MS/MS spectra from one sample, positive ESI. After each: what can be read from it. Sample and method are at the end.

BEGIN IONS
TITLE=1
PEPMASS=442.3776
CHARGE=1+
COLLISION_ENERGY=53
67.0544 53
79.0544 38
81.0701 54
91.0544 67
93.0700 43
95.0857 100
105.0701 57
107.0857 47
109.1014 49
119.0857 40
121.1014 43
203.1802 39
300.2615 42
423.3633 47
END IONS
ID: Low-mass fragments fit 121.1014 C9H13+, 119.0857 C9H11+, 109.1014 C8H13+, 107.0857 C8H11+, 105.0701 C8H9+, 95.0857 C7H11+, 93.0700 C7H9+, 91.0544 C7H7+, 81.0701 C6H9+, 79.0544 C6H7+, 67.0544 C5H7+. tR 7.1 min.

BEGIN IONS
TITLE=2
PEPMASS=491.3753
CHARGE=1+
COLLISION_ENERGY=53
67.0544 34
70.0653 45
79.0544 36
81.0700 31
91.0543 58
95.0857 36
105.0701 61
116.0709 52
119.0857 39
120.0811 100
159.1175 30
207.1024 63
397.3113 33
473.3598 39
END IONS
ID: Low-mass fragments fit 159.1175 C12H15+, 120.0811 C8H10N+, 119.0857 C9H11+, 116.0709 C5H10NO2+, 105.0701 C8H9+, 95.0857 C7H11+, 91.0543 C7H7+, 81.0700 C6H9+, 79.0544 C6H7+, 70.0653 C4H8N+, 67.0544 C5H7+. tR 7.1 min.

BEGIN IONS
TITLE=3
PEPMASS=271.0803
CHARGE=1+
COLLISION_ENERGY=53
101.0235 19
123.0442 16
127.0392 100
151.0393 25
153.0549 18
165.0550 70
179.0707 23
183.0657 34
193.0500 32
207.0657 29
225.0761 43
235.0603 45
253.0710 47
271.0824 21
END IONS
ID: Ion C12H15O7+, likely [M+H]+ of C12H14O7; structure open. tR 7.1 min.
Assigned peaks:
101.0235: C4H5O3+
123.0442: C7H7O2+
127.0392: C6H7O3+
151.0393: C8H7O3+
153.0549: C8H9O3+
165.0550: C9H9O3+
179.0707: C10H11O3+ (C2H4O4 lost)
183.0657: C9H11O4+ (C3H4O3 lost)
193.0500: C10H9O4+ (C2H6O3 lost)
207.0657: C11H11O4+ (CH2O2 + H2O lost)
225.0761: C11H13O5+ (CH2O2 lost)
235.0603: C12H11O5+ (2 H2O lost)
253.0710: C12H13O6+ (H2O lost)
271.0824: C12H15O7+ precursor

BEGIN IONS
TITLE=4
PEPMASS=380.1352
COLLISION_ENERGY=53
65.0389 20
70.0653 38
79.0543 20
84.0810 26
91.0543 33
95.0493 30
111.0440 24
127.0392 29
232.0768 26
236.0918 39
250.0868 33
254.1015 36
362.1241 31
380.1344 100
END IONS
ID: Best ion formula, uncertain: C18H22NO8+. tR 7.1 min.
Assigned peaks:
65.0389: C5H5+
70.0653: C4H8N+
79.0543: C6H7+
84.0810: C5H10N+
91.0543: C7H7+
95.0493: C6H7O+
111.0440: C6H7O2+
127.0392: C6H7O3+
232.0768: C16H10NO+
236.0918: C12H14NO4+
250.0868: C16H12NO2+
362.1241: C18H20NO7+ (H2O lost)
380.1344: C18H22NO8+ precursor

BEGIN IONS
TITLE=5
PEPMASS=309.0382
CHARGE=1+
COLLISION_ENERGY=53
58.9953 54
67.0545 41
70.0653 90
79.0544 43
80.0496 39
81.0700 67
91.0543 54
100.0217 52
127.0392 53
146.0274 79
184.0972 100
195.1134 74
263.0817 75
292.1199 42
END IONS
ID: Low-mass fragments fit 127.0392 C6H7O3+, 91.0543 C7H7+, 81.0700 C6H9+, 80.0496 C5H6N+, 79.0544 C6H7+, 70.0653 C4H8N+, 67.0545 C5H7+. The spectrum may be mixed. tR 7.1 min.

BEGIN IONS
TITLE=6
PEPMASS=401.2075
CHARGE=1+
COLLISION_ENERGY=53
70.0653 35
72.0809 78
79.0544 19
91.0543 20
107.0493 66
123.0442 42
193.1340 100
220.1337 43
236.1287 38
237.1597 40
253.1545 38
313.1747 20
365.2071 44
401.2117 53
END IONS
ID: Ranked ion formulas (unconfirmed): C22H29N2O5+, score 0.80. The first would be C22H28N2O5 as [M+H]+. If C22H29N2O5+: assigned ions: 253.1545 C13H21N2O3+, 237.1597 C13H21N2O2+, 236.1287 C13H18NO3+, 220.1337 C13H18NO2+, 193.1340 C11H17N2O+, 123.0442 C7H7O2+, 107.0493 C7H7O+, 91.0543 C7H7+, 79.0544 C6H7+, 72.0809 C4H10N+, 70.0653 C4H8N+. tR 7.1 min.

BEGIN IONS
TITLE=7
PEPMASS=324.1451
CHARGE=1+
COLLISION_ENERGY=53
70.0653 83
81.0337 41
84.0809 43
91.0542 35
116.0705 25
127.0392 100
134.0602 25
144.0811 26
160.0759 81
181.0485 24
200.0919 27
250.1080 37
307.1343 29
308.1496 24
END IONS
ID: Best ion formula, uncertain: C16H22NO6+. This ion alone may not settle the call. The spectrum may be mixed. tR 7.1 min.
Assigned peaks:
70.0653: C4H8N+
81.0337: C5H5O+
84.0809: C5H10N+
91.0542: C7H7+
116.0705: C5H10NO2+
127.0392: C6H7O3+
134.0602: C8H8NO+
144.0811: C10H10N+
160.0759: C10H10NO+
200.0919: C9H14NO4+
250.1080: C13H16NO4+ (C3H6O2 lost)

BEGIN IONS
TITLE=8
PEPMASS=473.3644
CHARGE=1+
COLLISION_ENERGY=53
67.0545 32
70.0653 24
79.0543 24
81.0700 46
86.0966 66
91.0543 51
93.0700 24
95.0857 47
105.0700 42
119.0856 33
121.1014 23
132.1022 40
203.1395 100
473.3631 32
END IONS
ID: Low-mass fragments fit 132.1022 C6H14NO2+, 121.1014 C9H13+, 119.0856 C9H11+, 105.0700 C8H9+, 95.0857 C7H11+, 93.0700 C7H9+, 91.0543 C7H7+, 86.0966 C5H12N+, 81.0700 C6H9+, 79.0543 C6H7+, 70.0653 C4H8N+, 67.0545 C5H7+. tR 7.1 min.

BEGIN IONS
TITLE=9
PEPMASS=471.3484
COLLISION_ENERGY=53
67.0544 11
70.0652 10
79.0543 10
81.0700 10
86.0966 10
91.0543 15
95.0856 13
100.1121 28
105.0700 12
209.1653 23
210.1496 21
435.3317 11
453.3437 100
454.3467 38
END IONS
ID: Low-mass fragments fit 105.0700 C8H9+, 100.1121 C6H14N+, 95.0856 C7H11+, 91.0543 C7H7+, 86.0966 C5H12N+, 81.0700 C6H9+, 79.0543 C6H7+, 70.0652 C4H8N+, 67.0544 C5H7+. tR 7.1 min.

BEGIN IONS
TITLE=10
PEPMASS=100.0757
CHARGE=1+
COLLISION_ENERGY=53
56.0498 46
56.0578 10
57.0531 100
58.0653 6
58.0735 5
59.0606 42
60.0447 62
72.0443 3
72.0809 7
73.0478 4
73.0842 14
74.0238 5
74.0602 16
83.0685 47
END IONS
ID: Ion formula C5H10NO+; adduct and structure open. Much of the strong signal is not assigned to this ion. tR 7.2 min.

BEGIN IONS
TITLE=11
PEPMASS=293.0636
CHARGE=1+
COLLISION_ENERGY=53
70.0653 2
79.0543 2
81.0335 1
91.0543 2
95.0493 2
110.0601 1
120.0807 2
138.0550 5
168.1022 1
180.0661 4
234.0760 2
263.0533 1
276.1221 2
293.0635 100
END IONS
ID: Neutral losses: CH2O to 263.0533. Low-mass fragments fit 138.0550 C7H8NO2+, 110.0601 C6H8NO+, 95.0493 C6H7O+, 91.0543 C7H7+, 81.0335 C5H5O+, 79.0543 C6H7+, 70.0653 C4H8N+. tR 7.2 min.

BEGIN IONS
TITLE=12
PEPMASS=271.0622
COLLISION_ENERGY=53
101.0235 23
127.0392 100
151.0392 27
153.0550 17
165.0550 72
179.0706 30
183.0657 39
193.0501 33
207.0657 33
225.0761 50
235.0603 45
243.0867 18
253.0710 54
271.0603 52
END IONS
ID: Low-mass fragments fit 153.0550 C8H9O3+, 127.0392 C6H7O3+, 101.0235 C4H5O3+. The spectrum may be mixed. tR 7.2 min.

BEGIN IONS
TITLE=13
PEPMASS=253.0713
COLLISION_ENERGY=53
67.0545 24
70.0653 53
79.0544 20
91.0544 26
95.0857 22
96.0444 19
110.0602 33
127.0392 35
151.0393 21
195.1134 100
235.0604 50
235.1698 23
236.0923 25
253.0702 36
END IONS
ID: Neutral losses: H2O to 235.0604. Low-mass fragments fit 127.0392 C6H7O3+, 110.0602 C6H8NO+, 96.0444 C5H6NO+, 95.0857 C7H11+, 91.0544 C7H7+, 79.0544 C6H7+, 70.0653 C4H8N+, 67.0545 C5H7+. The spectrum may be mixed. tR 7.2 min.

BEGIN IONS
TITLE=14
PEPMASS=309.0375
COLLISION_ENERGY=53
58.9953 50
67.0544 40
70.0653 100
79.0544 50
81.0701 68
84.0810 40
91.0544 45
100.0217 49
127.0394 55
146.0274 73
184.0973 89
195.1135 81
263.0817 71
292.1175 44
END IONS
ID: Low-mass fragments fit 127.0394 C6H7O3+, 91.0544 C7H7+, 84.0810 C5H10N+, 81.0701 C6H9+, 79.0544 C6H7+, 70.0653 C4H8N+, 67.0544 C5H7+. The spectrum may be mixed. tR 7.2 min.

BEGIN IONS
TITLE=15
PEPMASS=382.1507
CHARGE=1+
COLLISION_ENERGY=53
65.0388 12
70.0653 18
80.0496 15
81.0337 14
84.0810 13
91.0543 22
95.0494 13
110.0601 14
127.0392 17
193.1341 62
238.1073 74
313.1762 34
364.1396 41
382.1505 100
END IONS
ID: Best ion formula, uncertain: C18H24NO8+. tR 7.2 min.
Assigned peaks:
65.0388: C5H5+
70.0653: C4H8N+
80.0496: C5H6N+
81.0337: C5H5O+
84.0810: C5H10N+
91.0543: C7H7+
95.0494: C6H7O+
110.0601: C6H8NO+
127.0392: C6H7O3+
238.1073: C12H16NO4+
364.1396: C18H22NO7+ (H2O lost)
382.1505: C18H24NO8+ precursor

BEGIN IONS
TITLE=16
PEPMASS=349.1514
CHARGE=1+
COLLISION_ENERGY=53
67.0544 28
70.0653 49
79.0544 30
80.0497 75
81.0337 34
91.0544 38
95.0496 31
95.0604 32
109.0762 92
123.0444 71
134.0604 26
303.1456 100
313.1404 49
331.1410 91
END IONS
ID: Neutral losses: H2O to 331.1410, CH2O2 to 303.1456. Ranked ion formulas (unconfirmed): C16H21N4O5+, score 0.85. The first would be C16H20N4O5 as [M+H]+. If C16H21N4O5+: assigned ions: 331.1410 C16H19N4O4+, 303.1456 C15H19N4O3+, 134.0604 C8H8NO+, 123.0444 C7H7O2+, 109.0762 C6H9N2+, 95.0604 C5H7N2+, 95.0496 C6H7O+, 91.0544 C7H7+, 81.0337 C5H5O+, 80.0497 C5H6N+, 79.0544 C6H7+, 70.0653 C4H8N+, 67.0544 C5H7+. tR 7.2 min.

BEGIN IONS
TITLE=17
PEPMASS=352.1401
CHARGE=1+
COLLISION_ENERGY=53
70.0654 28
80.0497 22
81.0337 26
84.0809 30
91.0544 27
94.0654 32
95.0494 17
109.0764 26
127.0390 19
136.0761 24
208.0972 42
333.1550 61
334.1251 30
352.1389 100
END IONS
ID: Low-mass fragments fit 136.0761 C8H10NO+, 127.0390 C6H7O3+, 109.0764 C6H9N2+, 95.0494 C6H7O+, 94.0654 C6H8N+, 91.0544 C7H7+, 84.0809 C5H10N+, 81.0337 C5H5O+, 80.0497 C5H6N+, 70.0654 C4H8N+. tR 7.2 min.

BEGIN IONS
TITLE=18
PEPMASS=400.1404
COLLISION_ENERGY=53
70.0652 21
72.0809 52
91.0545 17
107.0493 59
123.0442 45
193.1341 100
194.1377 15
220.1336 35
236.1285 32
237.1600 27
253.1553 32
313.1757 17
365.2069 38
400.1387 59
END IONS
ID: Low-mass fragments fit 123.0442 C7H7O2+, 107.0493 C7H7O+, 91.0545 C7H7+, 72.0809 C4H10N+, 70.0652 C4H8N+. The spectrum may be mixed. tR 7.2 min.

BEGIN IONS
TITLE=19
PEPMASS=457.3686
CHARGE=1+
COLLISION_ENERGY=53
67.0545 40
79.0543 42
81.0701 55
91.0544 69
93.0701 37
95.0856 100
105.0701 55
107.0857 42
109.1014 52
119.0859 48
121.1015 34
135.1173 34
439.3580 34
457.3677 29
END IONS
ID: Neutral losses: H2O to 439.3580. Low-mass fragments fit 135.1173 C10H15+, 121.1015 C9H13+, 119.0859 C9H11+, 109.1014 C8H13+, 107.0857 C8H11+, 105.0701 C8H9+, 95.0856 C7H11+, 93.0701 C7H9+, 91.0544 C7H7+, 81.0701 C6H9+, 79.0543 C6H7+, 67.0545 C5H7+. tR 7.2 min.

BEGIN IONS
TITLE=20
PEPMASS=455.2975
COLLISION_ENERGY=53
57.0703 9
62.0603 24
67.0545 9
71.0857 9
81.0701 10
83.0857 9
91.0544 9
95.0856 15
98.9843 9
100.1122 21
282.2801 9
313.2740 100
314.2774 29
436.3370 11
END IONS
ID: Low-mass fragments fit 100.1122 C6H14N+, 95.0856 C7H11+, 91.0544 C7H7+, 83.0857 C6H11+, 81.0701 C6H9+, 71.0857 C5H11+, 67.0545 C5H7+, 62.0603 C2H8NO+, 57.0703 C4H9+. Ranked ion formulas (unconfirmed): C20H43N2O9+, score 0.13. The spectrum may be mixed. tR 7.2 min.

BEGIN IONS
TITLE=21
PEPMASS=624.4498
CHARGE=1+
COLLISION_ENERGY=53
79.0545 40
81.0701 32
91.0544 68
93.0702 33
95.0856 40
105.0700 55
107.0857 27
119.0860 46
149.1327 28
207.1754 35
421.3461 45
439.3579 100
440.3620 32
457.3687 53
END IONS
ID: Best ion formula, uncertain: C35H62NO8+. tR 7.2 min.
Assigned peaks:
79.0545: C6H7+
81.0701: C6H9+
91.0544: C7H7+
93.0702: C7H9+
95.0856: C7H11+
105.0700: C8H9+
107.0857: C8H11+
119.0860: C9H11+
149.1327: C11H17+
207.1754: C14H23O+
457.3687: C30H49O3+

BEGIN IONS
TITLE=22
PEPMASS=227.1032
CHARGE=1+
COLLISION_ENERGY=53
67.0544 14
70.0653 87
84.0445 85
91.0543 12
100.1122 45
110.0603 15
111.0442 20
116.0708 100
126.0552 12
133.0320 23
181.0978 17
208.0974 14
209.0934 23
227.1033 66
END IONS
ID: Ion C10H15N2O4+, likely [M+H]+ of C10H14N2O4; structure open. The spectrum may be mixed. tR 7.2 min.
Assigned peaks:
67.0544: C5H7+
70.0653: C4H8N+
84.0445: C4H6NO+
91.0543: C7H7+
110.0603: C6H8NO+
111.0442: C6H7O2+
116.0708: C5H10NO2+
126.0552: C6H8NO2+
181.0978: C9H13N2O2+ (CH2O2 lost)
209.0934: C10H13N2O3+ (H2O lost)
227.1033: C10H15N2O4+ precursor

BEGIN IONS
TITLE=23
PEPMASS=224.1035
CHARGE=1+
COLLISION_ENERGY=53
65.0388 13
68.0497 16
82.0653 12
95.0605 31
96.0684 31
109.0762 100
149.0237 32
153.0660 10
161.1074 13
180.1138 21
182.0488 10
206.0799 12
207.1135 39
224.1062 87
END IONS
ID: Neutral losses: CO2 to 180.1138, C5H7NO3 to 95.0605. Low-mass fragments fit 161.1074 C10H13N2+, 153.0660 C7H9N2O2+, 109.0762 C6H9N2+, 95.0605 C5H7N2+, 82.0653 C5H8N+, 68.0497 C4H6N+, 65.0388 C5H5+. tR 7.2 min.

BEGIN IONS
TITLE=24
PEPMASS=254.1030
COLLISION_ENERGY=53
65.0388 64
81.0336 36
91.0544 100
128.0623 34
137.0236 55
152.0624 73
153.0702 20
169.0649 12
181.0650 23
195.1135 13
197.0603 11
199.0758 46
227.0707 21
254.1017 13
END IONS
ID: Best ion formula, uncertain: C12H16NO5+. This spectrum alone may not be enough to confirm it. The spectrum may be mixed. tR 7.2 min.
Assigned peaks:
65.0388: C5H5+
81.0336: C5H5O+
91.0544: C7H7+
128.0623: C10H8+•
137.0236: C7H5O3+
254.1017: C12H16NO5+ precursor

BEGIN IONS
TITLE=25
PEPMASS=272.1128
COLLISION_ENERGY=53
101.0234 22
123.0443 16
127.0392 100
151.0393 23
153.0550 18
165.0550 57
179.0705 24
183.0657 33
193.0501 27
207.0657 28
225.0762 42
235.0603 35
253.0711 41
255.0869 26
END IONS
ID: Ranked ion formulas (unconfirmed): C12H18NO6+, score 0.83. If C12H18NO6+: assigned ions: 255.0869 C12H15O6+, 225.0762 C11H13O5+, 207.0657 C11H11O4+, 193.0501 C10H9O4+, 183.0657 C9H11O4+, 179.0705 C10H11O3+, 165.0550 C9H9O3+, 153.0550 C8H9O3+, 151.0393 C8H7O3+, 127.0392 C6H7O3+, 123.0443 C7H7O2+, 101.0234 C4H5O3+. The spectrum may be mixed. tR 7.3 min.

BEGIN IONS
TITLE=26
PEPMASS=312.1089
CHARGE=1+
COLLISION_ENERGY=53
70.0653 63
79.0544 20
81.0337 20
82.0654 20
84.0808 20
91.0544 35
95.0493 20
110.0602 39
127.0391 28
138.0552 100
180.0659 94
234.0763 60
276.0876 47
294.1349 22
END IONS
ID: Ion C14H18NO7+, likely [M+H]+ of C14H17NO7; structure open. The spectrum may be mixed. tR 7.3 min.
Assigned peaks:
70.0653: C4H8N+
79.0544: C6H7+
81.0337: C5H5O+
82.0654: C5H8N+
84.0808: C5H10N+
91.0544: C7H7+
95.0493: C6H7O+
110.0602: C6H8NO+
127.0391: C6H7O3+
138.0552: C7H8NO2+
180.0659: C9H10NO3+
234.0763: C12H12NO4+ (C2H6O3 lost)
276.0876: C14H14NO5+ (2 H2O lost)

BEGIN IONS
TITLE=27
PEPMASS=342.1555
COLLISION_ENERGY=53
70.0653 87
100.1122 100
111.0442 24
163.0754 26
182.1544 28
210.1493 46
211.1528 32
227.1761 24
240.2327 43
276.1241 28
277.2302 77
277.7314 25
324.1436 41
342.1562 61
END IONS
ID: Best ion formula, uncertain: C16H24NO7+. This spectrum alone may not be enough to confirm it. tR 7.3 min.
Assigned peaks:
111.0442: C6H7O2+
163.0754: C10H11O2+
182.1544: C11H20NO+
210.1493: C12H20NO2+
276.1241: C15H18NO4+ (CH6O3 lost)
324.1436: C16H22NO6+ (H2O lost)
342.1562: C16H24NO7+ precursor

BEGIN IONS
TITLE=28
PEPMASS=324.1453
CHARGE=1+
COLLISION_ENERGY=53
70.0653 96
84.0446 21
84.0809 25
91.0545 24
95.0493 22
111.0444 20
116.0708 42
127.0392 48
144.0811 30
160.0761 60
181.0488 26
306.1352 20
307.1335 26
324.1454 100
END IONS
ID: Neutral losses: C6H12O6 to 144.0811. Ranked ion formulas (unconfirmed): C16H22NO6+, score 0.84. The first would be C16H21NO6 as [M+H]+. If C16H22NO6+: main product ions: 306.1352 C16H20NO5+, 160.0761 C10H10NO+, 144.0811 C10H10N+, 127.0392 C6H7O3+, 116.0708 C5H10NO2+, 111.0444 C6H7O2+, 95.0493 C6H7O+, 91.0545 C7H7+, 84.0809 C5H10N+, 84.0446 C4H6NO+, 70.0653 C4H8N+. The spectrum may be mixed. tR 7.3 min.

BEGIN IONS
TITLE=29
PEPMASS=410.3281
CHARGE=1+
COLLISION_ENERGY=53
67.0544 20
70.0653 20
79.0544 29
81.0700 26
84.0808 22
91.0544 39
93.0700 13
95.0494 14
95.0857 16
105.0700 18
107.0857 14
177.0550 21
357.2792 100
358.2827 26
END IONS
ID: Best ion formula, uncertain: C24H44NO4+. The spectrum may be mixed. tR 7.3 min.
Assigned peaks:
67.0544: C5H7+
79.0544: C6H7+
81.0700: C6H9+
91.0544: C7H7+
93.0700: C7H9+
95.0494: C6H7O+
95.0857: C7H11+
105.0700: C8H9+
107.0857: C8H11+
177.0550: C10H9O3+
357.2792: C24H37O2+ (2 H2O + NH3 lost)

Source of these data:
Species named by the depositors: Mus musculus
MS platform: Thermo Q Exactive Orbitrap
Preparation in this study: Stool homogenized in 50% acetonitrile, extracted with cold methanol containing labelled internal standards; 10 uL injected on HILIC (ZIC-pHILIC) LC-MS, Q Exactive Orbitrap, full scan with polarity switching, 85-1275 m/z; IDEOM processing.
Sample: chromatography: HILIC; Merck SeQuant ZIC-pHILIC (150 x 2.1mm,5um); material: Feces
Data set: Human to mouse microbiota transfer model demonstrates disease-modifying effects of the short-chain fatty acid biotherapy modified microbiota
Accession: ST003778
